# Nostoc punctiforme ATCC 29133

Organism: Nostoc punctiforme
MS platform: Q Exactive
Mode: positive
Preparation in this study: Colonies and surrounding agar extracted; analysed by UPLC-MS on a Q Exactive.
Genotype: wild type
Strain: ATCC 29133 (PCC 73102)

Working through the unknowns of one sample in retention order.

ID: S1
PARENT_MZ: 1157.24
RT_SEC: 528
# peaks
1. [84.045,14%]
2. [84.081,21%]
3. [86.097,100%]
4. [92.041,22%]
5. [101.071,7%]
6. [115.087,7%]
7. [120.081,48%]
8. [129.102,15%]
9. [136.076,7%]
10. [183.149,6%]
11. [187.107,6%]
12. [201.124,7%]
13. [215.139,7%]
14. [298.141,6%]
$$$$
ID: By mass alone: 115.087 C5H11N2O+, 101.071 C4H9N2O+, 86.097 C5H12N+, 84.081 C5H10N+, 84.045 C4H6NO+. Often a marker: 86.097 (leucine or isoleucine immonium), 84.081 (lysine or pipecolate immonium); isomers are possible. No confident formula. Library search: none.

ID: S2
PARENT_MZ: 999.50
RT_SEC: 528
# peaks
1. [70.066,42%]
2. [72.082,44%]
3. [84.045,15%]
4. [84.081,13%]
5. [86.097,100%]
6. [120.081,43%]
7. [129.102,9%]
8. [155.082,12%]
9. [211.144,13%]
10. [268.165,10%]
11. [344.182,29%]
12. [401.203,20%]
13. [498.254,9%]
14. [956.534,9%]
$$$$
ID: By mass alone: 86.097 C5H12N+, 84.081 C5H10N+, 84.045 C4H6NO+, 72.082 C4H10N+, 70.066 C4H8N+. Often a marker: 86.097 (leucine or isoleucine immonium), 84.045 (glutamate or glutamine fragment), 70.066 (proline immonium); isomers are possible. No confident formula. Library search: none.

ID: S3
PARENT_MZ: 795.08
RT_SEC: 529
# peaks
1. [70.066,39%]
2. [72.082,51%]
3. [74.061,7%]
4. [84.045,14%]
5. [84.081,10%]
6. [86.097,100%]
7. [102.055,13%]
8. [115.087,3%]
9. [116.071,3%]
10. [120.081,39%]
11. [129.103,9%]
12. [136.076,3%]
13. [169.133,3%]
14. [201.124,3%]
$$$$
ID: By mass alone: 129.103 C6H13N2O+, 102.055 C4H8NO2+, 86.097 C5H12N+, 84.081 C5H10N+, 84.045 C4H6NO+, 74.061 C3H8NO+, 72.082 C4H10N+, 70.066 C4H8N+. Often a marker: 86.097 (leucine or isoleucine immonium), 70.066 (proline immonium); isomers are possible. No confident formula. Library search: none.
